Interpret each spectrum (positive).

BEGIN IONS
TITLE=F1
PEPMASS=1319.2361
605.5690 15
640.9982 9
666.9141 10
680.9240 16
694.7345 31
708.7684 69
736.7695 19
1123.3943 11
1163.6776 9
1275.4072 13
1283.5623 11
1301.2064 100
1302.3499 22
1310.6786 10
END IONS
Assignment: Best ion formula, uncertain: C90H160NO4+. Another ion of the same compound would help confirm this. Retention 4437 s.

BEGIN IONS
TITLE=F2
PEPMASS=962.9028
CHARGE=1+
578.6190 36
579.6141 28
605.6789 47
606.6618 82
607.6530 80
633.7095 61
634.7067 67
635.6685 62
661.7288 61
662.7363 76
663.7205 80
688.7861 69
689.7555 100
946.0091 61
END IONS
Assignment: Best ion formula, uncertain: C61H118NO6+. The selected precursor is its M+2 isotope peak. Retention 4439 s.

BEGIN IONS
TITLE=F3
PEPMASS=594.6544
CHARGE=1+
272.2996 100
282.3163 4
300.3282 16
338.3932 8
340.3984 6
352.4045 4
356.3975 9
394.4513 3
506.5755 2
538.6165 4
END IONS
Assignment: Ion formula C40H84NO+; adduct and structure open. A better scan would help confirm this. Some main peaks are unassigned, so the spectrum may be mixed. Retention 4441 s.

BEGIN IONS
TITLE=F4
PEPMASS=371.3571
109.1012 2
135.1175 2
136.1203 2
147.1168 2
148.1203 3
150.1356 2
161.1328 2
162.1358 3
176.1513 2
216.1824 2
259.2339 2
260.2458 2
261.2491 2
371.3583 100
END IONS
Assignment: By mass alone: 161.1328 C12H17+, 147.1168 C11H15+, 135.1175 C10H15+, 109.1012 C8H13+. Retention 4443 s.

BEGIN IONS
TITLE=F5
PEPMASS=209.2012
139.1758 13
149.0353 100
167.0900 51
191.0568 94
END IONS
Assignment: Ion formula C13H25N2+; adduct and structure open. A better scan would help confirm this. Some main peaks are unassigned, so the spectrum may be mixed. Retention 4453 s.

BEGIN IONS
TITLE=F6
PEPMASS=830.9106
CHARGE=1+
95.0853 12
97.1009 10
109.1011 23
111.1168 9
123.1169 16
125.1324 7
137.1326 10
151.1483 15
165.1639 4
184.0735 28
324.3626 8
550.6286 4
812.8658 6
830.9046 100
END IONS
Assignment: By mass alone: 165.1639 C12H21+, 151.1483 C11H19+, 137.1326 C10H17+, 125.1324 C9H17+, 123.1169 C9H15+, 111.1168 C8H15+, 109.1011 C8H13+, 97.1009 C7H13+, 95.0853 C7H11+. Retention 4453 s.

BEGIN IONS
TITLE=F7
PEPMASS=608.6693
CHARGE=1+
272.2949 1 C17H38NO+
282.3157 11 C19H40N+
296.3313 5 C20H42N+
297.3348 1
300.3261 1 C19H42NO+
352.3942 5 C24H50N+
353.3972 1
356.3888 1 C23H50NO+
436.4878 1 C30H62N+
478.5352 1 C33H68N+
520.5812 1 C36H74N+
590.6608 4 C41H84N+
591.6645 1
608.6706 100 precursor
END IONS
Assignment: Best ion formula, uncertain: C41H86NO+. A better scan would help confirm this. Estimated probability 0.79. Retention 4459 s.

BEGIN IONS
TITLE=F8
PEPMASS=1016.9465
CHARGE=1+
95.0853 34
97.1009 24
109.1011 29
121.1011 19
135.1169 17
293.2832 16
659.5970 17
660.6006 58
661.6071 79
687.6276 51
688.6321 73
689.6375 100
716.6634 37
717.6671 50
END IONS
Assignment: Best ion formula, uncertain: C65H124NO6+. The selected precursor is its M+2 isotope peak. Retention 4467 s.

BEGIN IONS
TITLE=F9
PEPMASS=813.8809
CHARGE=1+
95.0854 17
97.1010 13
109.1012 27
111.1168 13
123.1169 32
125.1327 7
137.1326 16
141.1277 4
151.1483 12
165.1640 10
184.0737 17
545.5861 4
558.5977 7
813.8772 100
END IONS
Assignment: By mass alone: 165.1640 C12H21+, 151.1483 C11H19+, 141.1277 C9H17O+, 137.1326 C10H17+, 125.1327 C9H17+, 123.1169 C9H15+, 111.1168 C8H15+, 109.1012 C8H13+, 97.1010 C7H13+, 95.0854 C7H11+. Retention 4473 s.

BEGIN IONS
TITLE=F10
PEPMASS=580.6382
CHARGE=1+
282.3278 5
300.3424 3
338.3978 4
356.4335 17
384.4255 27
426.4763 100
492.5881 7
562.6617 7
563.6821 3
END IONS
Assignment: Ion formula C39H82NO+; adduct and structure open. A better scan would help confirm this. Retention 4477 s.

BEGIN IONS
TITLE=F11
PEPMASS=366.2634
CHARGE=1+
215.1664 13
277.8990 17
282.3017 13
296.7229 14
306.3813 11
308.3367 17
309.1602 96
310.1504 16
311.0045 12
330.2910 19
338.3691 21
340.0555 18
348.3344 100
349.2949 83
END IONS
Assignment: Best ion formula, uncertain: C21H36NO4+. Retention 4484 s.

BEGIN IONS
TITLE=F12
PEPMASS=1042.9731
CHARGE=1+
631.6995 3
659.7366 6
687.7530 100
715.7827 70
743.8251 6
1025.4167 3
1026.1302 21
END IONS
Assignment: Best ion formula, uncertain: C67H128NO6+. Retention 4490 s.

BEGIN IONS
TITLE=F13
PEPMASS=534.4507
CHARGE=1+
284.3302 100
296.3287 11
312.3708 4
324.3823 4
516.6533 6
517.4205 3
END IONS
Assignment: Tentative formulas, best first: C33H60NO4+ (46% of fragment height). Retention 4505 s.

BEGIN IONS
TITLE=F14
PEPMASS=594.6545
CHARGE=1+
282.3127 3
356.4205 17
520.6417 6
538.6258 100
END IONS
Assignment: Best ion formula, uncertain: C40H84NO+. Retention 4506 s.

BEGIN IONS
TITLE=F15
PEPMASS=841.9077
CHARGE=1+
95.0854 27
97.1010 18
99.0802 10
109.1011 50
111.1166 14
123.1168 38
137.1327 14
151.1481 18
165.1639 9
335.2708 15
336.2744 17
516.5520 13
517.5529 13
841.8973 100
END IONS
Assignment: By mass alone: 165.1639 C12H21+, 151.1481 C11H19+, 137.1327 C10H17+, 123.1168 C9H15+, 111.1166 C8H15+, 109.1011 C8H13+, 97.1010 C7H13+, 95.0854 C7H11+. Retention 4506 s.

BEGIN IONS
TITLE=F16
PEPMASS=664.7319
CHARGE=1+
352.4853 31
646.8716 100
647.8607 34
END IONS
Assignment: Likely inorganic or metal-containing ion. A better scan would help confirm this. Estimated probability 0.78. Retention 4510 s.

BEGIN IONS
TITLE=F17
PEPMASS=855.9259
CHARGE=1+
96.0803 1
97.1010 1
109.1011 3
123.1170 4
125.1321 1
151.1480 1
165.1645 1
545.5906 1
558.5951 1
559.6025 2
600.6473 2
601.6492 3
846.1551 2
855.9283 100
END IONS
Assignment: By mass alone: 165.1645 C12H21+, 151.1480 C11H19+, 125.1321 C9H17+, 123.1170 C9H15+, 109.1011 C8H13+, 97.1010 C7H13+, 96.0803 C6H10N+. Retention 4514 s.

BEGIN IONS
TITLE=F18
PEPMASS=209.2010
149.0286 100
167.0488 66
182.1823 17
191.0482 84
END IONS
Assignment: Ion formula C13H25N2+; adduct and structure open. A better scan would help confirm this. Some main peaks are unassigned, so the spectrum may be mixed. Retention 4517 s.

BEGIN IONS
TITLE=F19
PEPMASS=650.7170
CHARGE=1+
282.3156 25 C19H40N+
286.3105 10 C18H40NO+
300.3261 14 C19H42NO+
310.3471 4 C21H44N+
328.3574 100 C21H46NO+
338.3783 19 C23H48N+
370.4045 18 C24H52NO+
408.4568 11 C28H58N+
412.4515 29 C27H58NO+
450.5030 5 C31H64N+
454.4986 20 C30H64NO+
496.5454 17 C33H70NO+
594.6547 9 C40H84NO+
650.7195 28 precursor
END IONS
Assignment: Best ion formula, uncertain: C44H92NO+. Estimated probability 0.68. Retention 4517 s.

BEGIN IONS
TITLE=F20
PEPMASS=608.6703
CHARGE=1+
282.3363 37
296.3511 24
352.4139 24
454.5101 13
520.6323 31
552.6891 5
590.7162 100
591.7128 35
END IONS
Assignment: Ion formula C41H86NO+; adduct and structure open. A better scan would help confirm this. Retention 4527 s.

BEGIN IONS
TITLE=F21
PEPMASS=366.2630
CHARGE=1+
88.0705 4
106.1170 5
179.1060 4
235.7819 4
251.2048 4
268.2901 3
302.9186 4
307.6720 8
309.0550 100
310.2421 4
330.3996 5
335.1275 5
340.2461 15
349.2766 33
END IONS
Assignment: Best ion formula, uncertain: C21H36NO4+. Some main peaks are unassigned, so the spectrum may be mixed. Retention 4544 s.

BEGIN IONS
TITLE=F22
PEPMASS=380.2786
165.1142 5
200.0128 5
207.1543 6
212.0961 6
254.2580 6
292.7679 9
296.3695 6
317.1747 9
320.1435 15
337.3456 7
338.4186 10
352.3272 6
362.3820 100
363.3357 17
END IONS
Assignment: Best ion formula, uncertain: C22H38NO4+. A better scan would help confirm this. Some main peaks are unassigned, so the spectrum may be mixed. Retention 4547 s.

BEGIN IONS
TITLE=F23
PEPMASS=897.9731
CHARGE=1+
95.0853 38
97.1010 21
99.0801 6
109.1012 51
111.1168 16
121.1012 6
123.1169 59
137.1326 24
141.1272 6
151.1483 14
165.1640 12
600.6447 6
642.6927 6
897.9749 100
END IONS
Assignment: By mass alone: 165.1640 C12H21+, 151.1483 C11H19+, 141.1272 C9H17O+, 137.1326 C10H17+, 123.1169 C9H15+, 121.1012 C9H13+, 111.1168 C8H15+, 109.1012 C8H13+, 97.1010 C7H13+, 95.0853 C7H11+. Retention 4556 s.

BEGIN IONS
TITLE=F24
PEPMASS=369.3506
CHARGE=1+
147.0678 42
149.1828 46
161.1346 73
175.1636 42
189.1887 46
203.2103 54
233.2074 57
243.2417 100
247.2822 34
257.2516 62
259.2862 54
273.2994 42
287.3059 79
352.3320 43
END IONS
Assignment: Ion formula C27H45+; adduct and structure open. A better scan would help confirm this. Some main peaks are unassigned, so the spectrum may be mixed. Retention 4582 s.

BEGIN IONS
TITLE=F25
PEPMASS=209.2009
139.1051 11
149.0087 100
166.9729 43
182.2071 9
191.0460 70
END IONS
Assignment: Ion formula C13H25N2+; adduct and structure open. A better scan would help confirm this. Some main peaks are unassigned, so the spectrum may be mixed. Retention 4585 s.

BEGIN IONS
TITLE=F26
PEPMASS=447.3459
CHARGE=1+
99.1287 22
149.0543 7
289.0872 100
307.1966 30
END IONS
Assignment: Best ion formula, uncertain: C28H47O4+. Some main peaks are unassigned, so the spectrum may be mixed. Retention 4591 s.

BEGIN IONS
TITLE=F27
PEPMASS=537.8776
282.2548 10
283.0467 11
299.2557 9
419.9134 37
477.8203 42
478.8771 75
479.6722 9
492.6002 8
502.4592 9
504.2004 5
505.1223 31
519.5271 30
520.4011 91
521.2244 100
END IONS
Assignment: Likely inorganic or metal-containing ion. A better scan would help confirm this. Estimated probability 0.78. Retention 4596 s.

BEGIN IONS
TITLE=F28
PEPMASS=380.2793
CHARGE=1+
110.0916 5
151.0972 8 C6H15O4+
212.2015 5 C13H26NO+
236.2491 6
268.1396 6
269.2440 5
320.1860 10
322.2954 8
324.3683 14
336.3999 7
338.3407 9
345.3022 8
362.2469 100 C22H34O4+•
363.2811 51
END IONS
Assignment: Best ion formula, uncertain: C22H38NO4+. Estimated probability 0.83. Retention 4611 s.

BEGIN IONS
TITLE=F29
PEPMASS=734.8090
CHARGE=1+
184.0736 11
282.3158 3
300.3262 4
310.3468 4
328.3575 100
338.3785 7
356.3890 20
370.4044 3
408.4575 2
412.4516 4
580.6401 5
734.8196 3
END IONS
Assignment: Tentative formulas, best first: C50H104NO+ (90% of fragment height). Retention 4618 s.

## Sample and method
Organism: Homo sapiens
Acquired on: LTQ Orbitrap Velos
Preparation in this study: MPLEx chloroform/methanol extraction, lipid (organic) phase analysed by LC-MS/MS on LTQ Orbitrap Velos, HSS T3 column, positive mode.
Sample metadata: material: primary human microvascular endothelial cells; treatment: icMERS-CoV infection; method: lipidomics, positive mode, HSS T3 column, LTQ Orbitrap Velos; extract: MPLEx chloroform phase (lipids); time: 36 h
Title: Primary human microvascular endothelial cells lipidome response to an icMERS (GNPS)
Tags: omics, lipidomics, MERS-CoV
